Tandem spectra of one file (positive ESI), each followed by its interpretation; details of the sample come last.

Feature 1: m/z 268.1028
{"mz": [152.0542, 135.0315, 153.0429, 118.0595, 142.0360, 120.0777, 93.0715, 138.1252, 181.0608, 109.0770, 46.0176, 134.0530, 136.0243, 67.0623, 119.0833, 155.0553, 213.1132, 135.0684], "i": [1000, 449, 251, 166, 161, 149, 143, 141, 136, 132, 130, 130, 120, 117, 117, 117, 109, 105], "assignment": ["", "C7H5NO2+•", "C7H7NO3+•", "", "", "C3H10N3O2+", "", "", "C8H9N2O3+", "C6H9N2+", "", "", "", "", "", "", "", "C8H9NO+•"]}
ID: C10H14N5O4+; most likely C10H13N5O4 as [M+H]+. No structure assigned. It comes off at 1.1 min.
Possible structures for C10H13N5O4 [M+H]+ (probability): Nc1nc(=O)c2ncn(C3OC(CO)CC3O)c2[nH]1 14%; 2'-Deoxyguanosine, N=c1nc(O)c2ncn(C3CC(O)C(CO)O3)c2[nH]1 7%; Nc1nc2c(ncn2CC(CCO)C(=O)O)c(=O)[nH]1 5%; not listed 74%

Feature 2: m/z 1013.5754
{"mz": [496.2703, 498.2880, 480.2744, 499.2918, 126.0224, 481.2818, 497.2724, 478.2555, 462.2596, 1011.5434, 1011.5839, 482.2652, 337.2459, 500.2932, 478.3279, 1013.5877, 1011.5640, 184.0960], "i": [1000, 775, 430, 384, 230, 215, 214, 173, 154, 122, 120, 116, 106, 91, 90, 86, 84, 83], "assignment": ["", "", "", "", "C2H8NO3S+", "", "", "", "", "", "", "", "", "", "", "", "", "C9H14NO3+"]}
ID: Ion formula probably C52H89N2O13S2+. Another ion of the same compound would help confirm this. It comes off at 4.5 min.

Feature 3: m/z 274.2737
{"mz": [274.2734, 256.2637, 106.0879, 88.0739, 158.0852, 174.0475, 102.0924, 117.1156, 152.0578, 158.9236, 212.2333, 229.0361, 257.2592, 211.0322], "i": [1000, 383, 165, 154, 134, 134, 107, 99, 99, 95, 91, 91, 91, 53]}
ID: C16H36NO2+; most likely C16H35NO2 as [M+H]+. No structure assigned. It comes off at 5.6 min.

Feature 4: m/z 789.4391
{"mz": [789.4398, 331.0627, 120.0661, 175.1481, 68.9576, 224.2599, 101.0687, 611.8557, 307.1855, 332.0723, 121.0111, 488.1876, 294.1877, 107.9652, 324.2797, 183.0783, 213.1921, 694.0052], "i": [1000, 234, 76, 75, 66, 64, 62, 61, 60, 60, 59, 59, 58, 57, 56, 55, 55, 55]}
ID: Ion formula probably C41H66NaO13+. This scan alone may not settle the call. It comes off at 5.7 min.

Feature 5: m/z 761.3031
{"mz": [299.1379, 475.1697, 300.1422, 476.1721, 287.1326, 299.1933, 370.2014, 199.8050, 484.2205, 213.1542, 203.8888, 115.0381, 401.1129, 588.2687, 465.1650, 256.8703, 341.1604, 602.2215], "i": [1000, 617, 210, 203, 91, 79, 74, 68, 63, 62, 61, 59, 59, 59, 57, 55, 53, 53], "assignment": ["C17H19N2O3+", "", "", "", "C10H23O9+", "C10H27N4O6+", "C22H28NO4+", "", "", "", "", "C5H7O3+", "", "C33H38N3O7+", "C25H25N2O7+", "", "", "C30H36NO12+"]}
ID: Ion formula probably C39H45N4O12+. Class: Tetrapyrroles and derivatives. It comes off at 5.8 min.
Possible structures for C39H44N4O12 [M+H]+ (probability): Bilirubin glucuronide, C=CC1=C(C)C(=Cc2[nH]c(Cc3[nH]c(C=C4NC(=O)C(C)=C4C=C)c(C)c3CCC(=O)O)c(CCC(=O)OC3OC(C(=O)O)C(O)C(O)C3O)c2C)NC1=O 21%; mono(glucosyluronic acid)bilirubin, C=CC1=C(C)C(=Cc2[nH]c(Cc3[nH]c(C=C4NC(=O)C(C)=C4C=C)c(C)c3CCC(=O)OC3OC(C(=O)O)C(O)C(O)C3O)c(CCC(=O)O)c2C)NC1=O 12%; C=CC1=C(C)C(=Cc2[nH]c(Cc3[nH]c(C=C4NC(=O)C(C)=C4C=C)c(C)c3CCC(=O)O)c(CCC(=O)OC3C(O)OC(C(=O)O)C(O)C3O)c2C)NC1=O 6%; C=CC1=C(C)C(=CC2=NC(Cc3[nH]c(C=C4NC(=O)C(C)=C4C=C)c(C)c3CCC(=O)OC3OC(C(=O)O)C(O)C(O)C3O)C(CCC(=O)O)=C2C)NC1=O 4%; C=CC1=C(C)C(=Cc2[nH]c(Cc3[nH]c(C=C4NC(=O)C(C)=C4C=C)c(C)c3CCC(=O)OC3C(O)C(O)OC(C(=O)O)C3O)c(CCC(=O)O)c2C)NC1=O 3%; not listed 54%

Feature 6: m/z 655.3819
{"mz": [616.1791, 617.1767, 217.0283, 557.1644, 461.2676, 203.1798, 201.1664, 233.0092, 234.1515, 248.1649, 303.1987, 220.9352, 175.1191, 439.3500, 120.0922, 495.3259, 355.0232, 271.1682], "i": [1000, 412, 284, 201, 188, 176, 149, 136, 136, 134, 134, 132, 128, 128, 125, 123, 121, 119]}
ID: Ion formula probably C36H56NaO9+. Some main peaks are unassigned, so the spectrum may be mixed. It comes off at 6.4 min.

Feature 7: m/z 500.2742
{"mz": [457.2307, 337.2701, 458.2332, 439.2214, 147.1176, 361.2684, 109.1020, 377.2651, 275.2686, 474.2056, 129.0609, 440.2219, 122.0980, 95.0853, 323.2956, 473.1873, 115.9588, 195.0005], "i": [1000, 395, 394, 199, 166, 161, 125, 115, 114, 112, 107, 106, 102, 100, 99, 92, 91, 89], "assignment": ["C21H39NaO7P+", "C19H38NaO3+", "", "C21H37NaO6P+", "C11H15+", "", "C8H13+", "C21H38NaO4+", "", "", "", "", "", "C7H11+", "C21H39O2+", "", "", ""]}
ID: A weak lead: LPE 18:2, C23H44NO7P, [M+Na]+. It comes off at 6.6 min.

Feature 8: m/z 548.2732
{"mz": [184.0730, 104.1063, 545.3391, 505.2267, 203.1796, 186.0801, 124.9999, 258.1076, 335.1628, 374.3010, 151.9816, 503.3278, 185.0797, 337.1807, 506.2397, 162.9490, 86.0964, 51.0614], "i": [1000, 303, 295, 226, 222, 182, 174, 174, 155, 153, 151, 144, 142, 142, 142, 140, 136, 134], "assignment": ["", "C5H14NO+", "", "", "C15H23+", "", "", "", "", "C22H41NNaO2+", "", "", "C9H13O4+", "C18H28NO3P+•", "C25H40NaO7P+•", "", "C5H12N+", ""]}
ID: Ion formula probably C27H44NNaO7P+. Another ion of the same compound would help confirm this. It comes off at 6.6 min.

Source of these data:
Species: Mus musculus
Instrument: maXis
Health: healthy
Genotype: germ free
Extract: ethanol-water (9:1)
Sex: female
Method: extraction ethanol-water (9:1); C18 positive ESI
Dataset: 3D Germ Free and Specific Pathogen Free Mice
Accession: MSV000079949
